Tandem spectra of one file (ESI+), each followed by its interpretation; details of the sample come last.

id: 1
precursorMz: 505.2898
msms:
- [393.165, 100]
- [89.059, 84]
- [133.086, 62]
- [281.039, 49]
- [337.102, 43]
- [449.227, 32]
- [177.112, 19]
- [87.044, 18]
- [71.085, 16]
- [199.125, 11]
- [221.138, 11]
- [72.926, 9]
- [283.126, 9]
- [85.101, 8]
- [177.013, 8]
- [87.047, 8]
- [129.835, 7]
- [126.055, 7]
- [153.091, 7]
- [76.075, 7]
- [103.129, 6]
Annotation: Candidate ion formulas, none certain: C27H41N2O7+, score 0.76. Under C27H41N2O7+: fragment formulas: 449.227 C23H33N2O7+, 393.165 C19H25N2O7+, 337.102 C15H17N2O7+, 281.039 C11H9N2O7+, 177.013 C4H5N2O6+, 153.091 C9H13O2+, 126.055 C6H8NO2+, 87.044 C4H7O2+, 85.101 C6H13+, 76.075 C3H10NO+, 71.085 C5H11+. Losses from the precursor: C4H8 to 449.227. The spectrum may be mixed. Retention time: 276 s. CE 35.

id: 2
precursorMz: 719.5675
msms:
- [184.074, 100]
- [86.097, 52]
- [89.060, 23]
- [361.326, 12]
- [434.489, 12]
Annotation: Ion formula probably C39H80N2O7P+. Retention time: 277 s. CE 35.
Peak formulas, by exact mass: 184.074 C12H10NO+ | 86.097 C5H12N+

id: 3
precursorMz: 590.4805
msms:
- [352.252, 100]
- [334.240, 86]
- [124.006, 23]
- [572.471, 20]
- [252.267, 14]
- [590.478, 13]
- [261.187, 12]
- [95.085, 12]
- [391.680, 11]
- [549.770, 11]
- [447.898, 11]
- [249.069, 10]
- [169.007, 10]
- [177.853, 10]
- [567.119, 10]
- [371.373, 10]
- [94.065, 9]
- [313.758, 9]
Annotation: Tentatively 2-(hexadecanoylamino)-3-hydroxyheptadecane-1-sulfonic acid, CCCCCCCCCCCCCCCC(=O)NC(CS(=O)(=O)O)C(O)CCCCCCCCCCCCCC or a related isomer (C33H67NO5S, [M+H]+). Likely class: Fatty Acyls. Estimated probability 0.50. Retention time: 277 s. CE 35.
Peak formulas, by exact mass: 590.478 precursor | 352.252 C17H38NO4S+ | 334.240 C17H36NO3S+ | 261.187 C14H29O2S+ | 124.006 C2H6NO3S+ | 95.085 C7H11+ | 94.065 C6H8N+
Possible structures for C33H67NO5S [M+H]+ (probability): 2-(hexadecanoylamino)-3-hydroxyheptadecane-1-sulfonic acid, CCCCCCCCCCCCCCCC(=O)NC(CS(=O)(=O)O)C(O)CCCCCCCCCCCCCC: 0.29 | 2-(decanoylamino)-3-hydroxytricosane-1-sulfonic acid, CCCCCCCCCCCCCCCCCCCCC(O)C(CS(=O)(=O)O)NC(=O)CCCCCCCCC: 0.07 | 3-hydroxy-2-(undecanoylamino)docosane-1-sulfonic acid, CCCCCCCCCCCCCCCCCCCC(O)C(CS(=O)(=O)O)NC(=O)CCCCCCCCCC: 0.04 | something else: 0.60

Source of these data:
Organism: Homo sapiens
Mass spectrometer: Obitrap ID-X Tribrid
Study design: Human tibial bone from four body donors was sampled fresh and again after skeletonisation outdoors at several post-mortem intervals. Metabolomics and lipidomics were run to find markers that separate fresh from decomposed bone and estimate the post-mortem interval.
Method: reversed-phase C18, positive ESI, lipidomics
Decomposition stage: Skeletonised
Clinical group: deceased body donor
Time: 219 days post-mortem
Material: tibial bone
Dataset: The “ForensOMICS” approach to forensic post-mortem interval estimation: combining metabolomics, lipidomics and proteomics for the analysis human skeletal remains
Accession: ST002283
